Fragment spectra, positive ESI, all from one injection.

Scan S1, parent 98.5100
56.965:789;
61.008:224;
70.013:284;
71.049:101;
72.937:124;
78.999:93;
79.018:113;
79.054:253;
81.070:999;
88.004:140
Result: No formula scored well. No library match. Retention time: 4.1 min.

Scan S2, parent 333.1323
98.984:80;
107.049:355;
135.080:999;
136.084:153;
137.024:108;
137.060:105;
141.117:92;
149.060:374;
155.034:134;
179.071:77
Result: Best ion formula, uncertain: C18H21O6+. Confidence 0.81. Retention time: 4.1 min.
Peaks: 179.071 C10H11O3+ | 155.034 C7H7O4+ | 149.060 C9H9O2+ | 137.060 C8H9O2+ | 137.024 C7H5O3+ | 135.080 C9H11O+ | 107.049 C7H7O+

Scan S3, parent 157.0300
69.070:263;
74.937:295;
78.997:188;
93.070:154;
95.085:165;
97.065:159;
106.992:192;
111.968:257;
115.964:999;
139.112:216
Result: By mass alone: 93.070 C7H9+, 69.070 C5H9+. No formula scored well. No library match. Retention time: 4.2 min.

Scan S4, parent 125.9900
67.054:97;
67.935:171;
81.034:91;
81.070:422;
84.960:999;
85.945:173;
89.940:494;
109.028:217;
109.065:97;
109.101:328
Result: No formula scored well. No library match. Retention time: 4.2 min.

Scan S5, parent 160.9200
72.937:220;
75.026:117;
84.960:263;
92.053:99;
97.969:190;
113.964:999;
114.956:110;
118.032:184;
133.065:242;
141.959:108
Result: Likely inorganic or metal-containing ion. Confidence 0.80. Retention time: 4.2 min.

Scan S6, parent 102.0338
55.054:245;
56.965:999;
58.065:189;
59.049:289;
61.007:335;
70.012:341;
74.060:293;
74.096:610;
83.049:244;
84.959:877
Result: No formula scored well. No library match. Retention time: 4.2 min.

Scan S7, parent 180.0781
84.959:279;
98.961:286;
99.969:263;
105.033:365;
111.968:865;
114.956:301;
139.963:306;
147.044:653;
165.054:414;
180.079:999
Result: No formula scored well. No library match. Retention time: 4.2 min.

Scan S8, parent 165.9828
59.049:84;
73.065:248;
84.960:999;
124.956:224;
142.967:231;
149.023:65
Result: Likely inorganic or metal-containing ion. Confidence 0.80. Retention time: 4.2 min.

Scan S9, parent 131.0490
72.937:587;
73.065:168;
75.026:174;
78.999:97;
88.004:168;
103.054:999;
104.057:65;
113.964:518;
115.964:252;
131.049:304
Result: Composition C9H7O+; not identified further. This scan alone may not settle the call. Some main peaks are unassigned, so the spectrum may be mixed. Retention time: 4.2 min.

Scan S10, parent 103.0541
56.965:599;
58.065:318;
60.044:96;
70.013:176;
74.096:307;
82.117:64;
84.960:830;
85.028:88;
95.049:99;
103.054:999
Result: Composition C8H7+; not identified further. This ion alone may not settle the call. Retention time: 4.3 min.

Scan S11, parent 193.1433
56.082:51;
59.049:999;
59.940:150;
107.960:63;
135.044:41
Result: Ion C9H21O4+, likely [M+H]+ of C9H20O4; structure open. This scan alone may not settle the call. Confidence 0.90. Retention time: 4.3 min.
Peaks: 59.049 C3H7O+
Possible structures for C9H20O4 [M+H]+ (probability): 0.23 2-[2-(2-hydroxypropoxy)propoxy]propan-1-ol, CC(O)COC(C)COC(C)CO | 0.03 3-[3-(3-hydroxypropoxy)propoxy]propan-1-ol, OCCCOCCCOCCCO | 0.74 not listed

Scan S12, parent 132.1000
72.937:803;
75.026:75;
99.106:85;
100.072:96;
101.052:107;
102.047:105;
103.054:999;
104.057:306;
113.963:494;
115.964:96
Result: No formula scored well. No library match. Retention time: 4.3 min.

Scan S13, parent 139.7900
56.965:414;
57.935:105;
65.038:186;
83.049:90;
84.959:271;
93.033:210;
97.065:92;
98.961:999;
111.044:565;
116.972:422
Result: No formula scored well. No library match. Retention time: 4.3 min.

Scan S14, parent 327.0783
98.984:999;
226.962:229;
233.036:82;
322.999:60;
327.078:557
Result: Best ion formula, uncertain: C13H21NaO4PS+. Confidence 0.60. Retention time: 4.3 min.
Peaks: 327.078 precursor | 233.036 C7H15NaO3PS+ loss of C6H6O

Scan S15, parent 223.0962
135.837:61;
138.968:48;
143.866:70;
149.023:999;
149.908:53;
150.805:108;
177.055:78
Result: Likely Diethyl phthalate, CCOC(=O)c1ccccc1C(=O)OCC or a close isomer (C12H14O4, [M+H]+). Confidence 0.81. Retention time: 4.4 min.
Peaks: 177.055 C10H9O3+ loss of C2H6O | 149.023 C8H5O3+ loss of C4H10O
Possible structures for C12H14O4 [M+H]+ (probability): 0.36 Diethyl phthalate, CCOC(=O)c1ccccc1C(=O)OCC | 0.06 3,3-diethoxy-2-benzofuran-1-one, CCOC1(OCC)OC(=O)c2ccccc21 | 0.04 ethyl 2-hydroxy-3-propanoylbenzoate, CCOC(=O)c1cccc(C(=O)CC)c1O | 0.54 not listed

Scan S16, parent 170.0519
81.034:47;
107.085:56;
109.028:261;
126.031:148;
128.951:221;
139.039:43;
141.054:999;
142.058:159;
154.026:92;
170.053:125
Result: Best ion formula, uncertain: C8H9O4+. What was isolated is the M+1 isotope of that ion. Confidence 0.73. Retention time: 4.4 min.

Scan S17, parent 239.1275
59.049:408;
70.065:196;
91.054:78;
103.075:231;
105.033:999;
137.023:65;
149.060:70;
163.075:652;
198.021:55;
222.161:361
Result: By mass alone: 91.054 C7H7+, 70.065 C4H8N+, 59.049 C3H7O+. No formula scored well. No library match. Retention time: 4.4 min.

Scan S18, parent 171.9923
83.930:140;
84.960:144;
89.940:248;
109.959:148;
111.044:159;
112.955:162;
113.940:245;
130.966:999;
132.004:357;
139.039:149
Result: Likely inorganic or metal-containing ion. Confidence 0.80. Retention time: 4.4 min.

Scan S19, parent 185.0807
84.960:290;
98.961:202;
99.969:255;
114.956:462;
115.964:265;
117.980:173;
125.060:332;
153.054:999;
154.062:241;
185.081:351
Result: Ion C9H13O4+, likely [M+H]+ of C9H12O4; structure open. Retention time: 4.4 min.

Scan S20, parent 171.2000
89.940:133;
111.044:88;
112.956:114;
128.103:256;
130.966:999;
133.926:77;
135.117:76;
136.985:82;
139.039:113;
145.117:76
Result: No formula scored well. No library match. Retention time: 4.5 min.

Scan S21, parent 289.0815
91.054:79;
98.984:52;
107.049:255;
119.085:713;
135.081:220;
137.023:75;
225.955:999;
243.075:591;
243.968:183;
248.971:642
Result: Best ion formula, uncertain: C14H13N2O5+. This scan alone may not settle the call. Some main peaks are unassigned, so the spectrum may be mixed. Retention time: 4.5 min.

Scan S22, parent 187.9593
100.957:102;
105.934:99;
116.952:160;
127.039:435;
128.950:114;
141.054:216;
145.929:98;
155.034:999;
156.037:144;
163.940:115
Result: Likely inorganic or metal-containing ion. Confidence 0.80. Retention time: 4.5 min.

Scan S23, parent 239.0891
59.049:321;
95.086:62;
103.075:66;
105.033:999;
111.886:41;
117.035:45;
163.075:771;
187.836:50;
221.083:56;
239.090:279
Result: Tentatively Lactone G (AA-DEG), O=C1CCCCC(=O)OCCOCCO1 (C10H16O5, [M+Na]+). This ion alone may not settle the call. Confidence 0.58. Retention time: 4.5 min.
Peaks: 239.090 precursor | 163.075 C10H11O2+ loss of H5NaO3 | 105.033 C7H5O+ | 103.075 C5H11O2+ | 95.086 C7H11+ | 59.049 C3H7O+

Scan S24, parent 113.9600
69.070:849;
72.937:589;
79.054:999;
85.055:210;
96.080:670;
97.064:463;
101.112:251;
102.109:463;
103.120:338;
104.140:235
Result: No formula scored well. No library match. Retention time: 4.5 min.

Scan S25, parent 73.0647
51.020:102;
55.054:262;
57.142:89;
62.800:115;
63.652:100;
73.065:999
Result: Composition C4H9O+; not identified further. This scan alone may not settle the call. Retention time: 4.5 min.

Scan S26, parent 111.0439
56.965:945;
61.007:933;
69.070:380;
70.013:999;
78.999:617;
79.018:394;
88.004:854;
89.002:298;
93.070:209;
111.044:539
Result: Composition C6H7O2+; not identified further. Possibly formed in the source. Some main peaks are unassigned, so the spectrum may be mixed. Retention time: 4.5 min.

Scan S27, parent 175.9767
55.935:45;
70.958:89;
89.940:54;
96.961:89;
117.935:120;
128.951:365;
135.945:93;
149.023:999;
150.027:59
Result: Likely inorganic or metal-containing ion. Confidence 0.80. Retention time: 4.6 min.

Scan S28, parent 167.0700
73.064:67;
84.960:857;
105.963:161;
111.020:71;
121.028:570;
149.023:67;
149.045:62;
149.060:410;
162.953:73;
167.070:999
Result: Best ion formula, uncertain: C9H11O3+. This scan alone may not settle the call. Retention time: 4.6 min.

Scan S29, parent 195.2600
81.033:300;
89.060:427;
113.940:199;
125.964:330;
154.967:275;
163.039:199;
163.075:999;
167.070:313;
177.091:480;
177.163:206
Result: No formula scored well. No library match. Retention time: 4.6 min.

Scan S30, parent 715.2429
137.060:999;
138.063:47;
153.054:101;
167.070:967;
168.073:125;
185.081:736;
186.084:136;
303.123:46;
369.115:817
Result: Best ion formula, uncertain: C32H43O18+. Confidence 0.64. Retention time: 4.6 min.
Peaks: 303.123 C17H19O5+ | 185.081 C9H13O4+ | 167.070 C9H11O3+ | 153.054 C8H9O3+ | 137.060 C8H9O2+

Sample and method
The study covers: Bacteria, Fungi
MS platform: Q Exactive Plus
Study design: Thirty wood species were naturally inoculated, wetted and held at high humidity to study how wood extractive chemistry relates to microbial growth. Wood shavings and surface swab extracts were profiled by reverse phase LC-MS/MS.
Extract: 50% methanol soak
Material: wood shavings extract
Method: reverse phase LC-MS/MS, Q Exactive Plus
Dataset: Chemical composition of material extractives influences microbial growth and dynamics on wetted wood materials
